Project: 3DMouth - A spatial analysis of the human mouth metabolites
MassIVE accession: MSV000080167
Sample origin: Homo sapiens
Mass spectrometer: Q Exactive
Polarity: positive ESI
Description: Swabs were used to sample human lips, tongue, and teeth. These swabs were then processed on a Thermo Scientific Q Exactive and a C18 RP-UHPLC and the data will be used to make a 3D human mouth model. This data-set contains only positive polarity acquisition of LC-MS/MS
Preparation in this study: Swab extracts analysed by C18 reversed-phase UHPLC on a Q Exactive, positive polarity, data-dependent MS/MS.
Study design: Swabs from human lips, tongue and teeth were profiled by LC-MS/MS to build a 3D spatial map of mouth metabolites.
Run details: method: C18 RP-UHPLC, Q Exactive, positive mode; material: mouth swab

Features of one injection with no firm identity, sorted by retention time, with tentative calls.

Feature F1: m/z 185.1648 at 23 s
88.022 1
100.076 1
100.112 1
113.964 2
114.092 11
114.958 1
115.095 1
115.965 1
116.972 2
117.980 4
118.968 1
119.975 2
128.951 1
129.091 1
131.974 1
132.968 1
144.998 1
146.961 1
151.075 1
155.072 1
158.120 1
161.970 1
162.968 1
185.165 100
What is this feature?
Ion formula probably C10H21N2O+.

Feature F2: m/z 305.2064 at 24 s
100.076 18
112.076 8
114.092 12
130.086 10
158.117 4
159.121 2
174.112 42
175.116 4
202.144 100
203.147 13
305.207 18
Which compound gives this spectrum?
Tentative formulas, best first: C14H29N2O5+ (79% of fragment height). If right, neutral C14H28N2O5, [M+H]+. Assuming C14H29N2O5+: fragments: 202.144 C10H20NO3+, 174.112 C8H16NO3+, 158.117 C8H16NO2+, 130.086 C6H12NO2+, 114.092 C6H12NO+, 112.076 C6H10NO+, 100.076 C5H10NO+.

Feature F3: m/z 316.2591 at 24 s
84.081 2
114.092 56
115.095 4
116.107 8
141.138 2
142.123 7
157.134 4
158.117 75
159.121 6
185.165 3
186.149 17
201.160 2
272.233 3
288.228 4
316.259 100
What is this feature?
Tentative formulas, best first: C16H34N3O3+ (86% of fragment height). If right, neutral C16H33N3O3, [M+H]+. Assuming C16H34N3O3+: fragments: 288.228 C14H30N3O3+, 186.149 C10H20NO2+, 185.165 C10H21N2O+, 158.117 C8H16NO2+, 157.134 C8H17N2O+, 142.123 C8H16NO+, 116.107 C6H14NO+, 114.092 C6H12NO+.

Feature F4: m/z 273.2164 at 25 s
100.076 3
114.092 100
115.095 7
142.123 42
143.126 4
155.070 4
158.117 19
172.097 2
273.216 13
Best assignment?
Tentative formulas, best first: C14H29N2O3+ (78% of fragment height). If right, neutral C14H28N2O3, [M+H]+. Assuming C14H29N2O3+: assigned ions: 158.117 C8H16NO2+, 142.123 C8H16NO+, 114.092 C6H12NO+.

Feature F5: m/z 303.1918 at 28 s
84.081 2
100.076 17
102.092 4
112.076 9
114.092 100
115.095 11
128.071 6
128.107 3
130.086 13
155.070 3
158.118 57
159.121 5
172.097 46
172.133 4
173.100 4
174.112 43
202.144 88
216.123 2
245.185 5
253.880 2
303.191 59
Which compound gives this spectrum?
Tentative formulas, best first: C14H27N2O5+ (88% of fragment height).

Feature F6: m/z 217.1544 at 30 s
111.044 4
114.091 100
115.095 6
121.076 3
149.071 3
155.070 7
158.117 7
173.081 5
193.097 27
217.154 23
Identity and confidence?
Likely formula C10H20N2O3 ([M+H]+, ion C10H21N2O3+). Class: Carboxylic acids and derivatives. (p = 0.85).
Peak assignments: 217.154 C10H21N2O3+ (precursor); 158.117 C8H16NO2+ loss of C2H5NO; 114.091 C6H12NO+

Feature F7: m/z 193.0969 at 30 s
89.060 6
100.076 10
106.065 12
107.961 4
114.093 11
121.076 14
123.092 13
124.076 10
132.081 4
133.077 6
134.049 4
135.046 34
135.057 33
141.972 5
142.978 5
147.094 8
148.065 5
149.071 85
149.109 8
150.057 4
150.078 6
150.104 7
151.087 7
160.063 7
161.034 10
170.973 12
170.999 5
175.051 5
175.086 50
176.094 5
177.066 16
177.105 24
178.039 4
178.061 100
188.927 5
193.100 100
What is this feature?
Likely formula C10H12N2O2 ([M+H]+, ion C10H13N2O2+). (p = 0.85).
Peak assignments: 193.100 C10H13N2O2+ (precursor); 177.066 C9H9N2O2+ loss of CH4; 175.086 C10H11N2O+ loss of H2O; 151.087 C8H11N2O+ loss of C2H2O; 149.109 C9H13N2+ loss of CO2; 149.071 C8H9N2O+ loss of C2H4O; 147.094 C9H11N2+ loss of CH2O2; 135.057 C7H7N2O+ loss of C3H6O; 135.046 C8H7O2+ loss of C2H6N2; 133.077 C8H9N2+ loss of C2H4O2; 132.081 C9H10N+ loss of CH3NO2; 124.076 C7H10NO+ loss of C3H3NO; 123.092 C7H11N2+ loss of C3H2O2; 121.076 C7H9N2+ loss of C3H4O2; 106.065 C7H8N+ loss of C3H5NO2; 100.076 C5H10NO+ loss of C5H3NO

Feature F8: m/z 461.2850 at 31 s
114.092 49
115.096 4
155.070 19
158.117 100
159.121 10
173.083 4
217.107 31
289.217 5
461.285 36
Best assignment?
Tentative formulas, best first: C22H41N2O8+ (85% of fragment height); C26H41N2O3S+ (93% of fragment height).

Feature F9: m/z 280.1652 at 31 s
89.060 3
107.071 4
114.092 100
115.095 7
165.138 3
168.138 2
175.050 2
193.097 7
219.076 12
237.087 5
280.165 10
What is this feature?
Likely formula C14H21N3O3 ([M+H]+, ion C14H22N3O3+). (p = 0.89).
Peak assignments: 280.165 C14H22N3O3+ (precursor); 193.097 C10H13N2O2+ loss of C4H9NO; 114.092 C6H12NO+; 107.071 C4H11O3+

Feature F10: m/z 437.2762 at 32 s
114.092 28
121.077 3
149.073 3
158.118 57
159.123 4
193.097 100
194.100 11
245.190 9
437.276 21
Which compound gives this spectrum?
Ion formula probably C22H37N4O5+. (p = 0.61).
Peak assignments: 437.276 C22H37N4O5+ (precursor); 245.190 C17H25O+; 193.097 C10H13N2O2+; 158.118 C8H16NO2+; 114.092 C6H12NO+

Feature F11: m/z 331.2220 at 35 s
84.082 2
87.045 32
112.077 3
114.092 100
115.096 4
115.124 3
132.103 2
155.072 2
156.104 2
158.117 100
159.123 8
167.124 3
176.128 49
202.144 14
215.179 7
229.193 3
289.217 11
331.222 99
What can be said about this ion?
Tentative formulas, best first: C16H31N2O5+ (81% of fragment height). By mass alone: 87.045 C4H7O2+.

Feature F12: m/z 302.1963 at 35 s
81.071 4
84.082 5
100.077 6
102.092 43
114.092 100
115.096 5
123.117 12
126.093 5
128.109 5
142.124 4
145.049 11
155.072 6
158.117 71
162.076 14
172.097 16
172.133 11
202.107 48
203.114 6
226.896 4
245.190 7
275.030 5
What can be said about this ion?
Tentative formulas, best first: C15H28NO5+ (91% of fragment height). If right, neutral C15H27NO5, [M+H]+. Assuming C15H28NO5+: fragments: 202.107 C9H16NO4+, 172.133 C9H18NO2+, 172.097 C8H14NO3+, 162.076 C6H12NO4+, 158.117 C8H16NO2+, 145.049 C6H9O4+, 142.124 C8H16NO+, 128.109 C7H14NO+, 126.093 C7H12NO+, 123.117 C9H15+, 114.092 C6H12NO+, 102.092 C5H12NO+, 100.077 C5H10NO+, 84.082 C5H10N+, 81.071 C6H9+.

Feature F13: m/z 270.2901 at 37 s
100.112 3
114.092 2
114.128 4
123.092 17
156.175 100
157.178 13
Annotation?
Ion formula probably C16H36N3+. (p = 0.61).
Peak assignments: 156.175 C10H22N+; 114.128 C7H16N+

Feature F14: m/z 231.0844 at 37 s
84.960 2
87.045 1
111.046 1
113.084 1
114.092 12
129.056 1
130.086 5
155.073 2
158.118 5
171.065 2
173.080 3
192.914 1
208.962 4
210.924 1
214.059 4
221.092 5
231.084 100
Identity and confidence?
Likely formula C9H12N4O2 ([M+Na]+, ion C9H12N4NaO2+). This scan alone may not settle the call. (p = 0.75).
Peak assignments: 231.084 C9H12N4NaO2+ (precursor); 214.059 C9H9N3NaO2+ loss of NH3; 171.065 C7H8N4Na+ loss of C2H4O2; 114.092 C6H12NO+; 111.046 C6H7O2+; 87.045 C4H7O2+

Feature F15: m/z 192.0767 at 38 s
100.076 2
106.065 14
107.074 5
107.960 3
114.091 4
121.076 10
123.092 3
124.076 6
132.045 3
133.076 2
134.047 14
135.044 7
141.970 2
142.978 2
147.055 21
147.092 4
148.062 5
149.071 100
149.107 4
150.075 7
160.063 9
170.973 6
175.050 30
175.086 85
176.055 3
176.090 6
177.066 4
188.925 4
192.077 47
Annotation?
Likely formula C9H9N3O2 ([M+H]+, ion C9H10N3O2+). (p = 0.89).
Peak assignments: 192.077 C9H10N3O2+ (precursor); 175.050 C9H7N2O2+ loss of NH3; 149.071 C8H9N2O+ loss of HNCO; 147.055 C8H7N2O+ loss of CH3NO; 135.044 C8H7O2+ loss of CH3N3; 124.076 C7H10NO+ loss of C2N2O; 121.076 C7H9N2+ loss of C2HNO2; 106.065 C7H8N+ loss of C2H2N2O2

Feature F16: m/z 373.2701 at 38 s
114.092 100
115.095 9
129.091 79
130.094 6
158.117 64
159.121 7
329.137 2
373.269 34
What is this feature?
Tentative formulas, best first: C19H37N2O5+ (76% of fragment height).
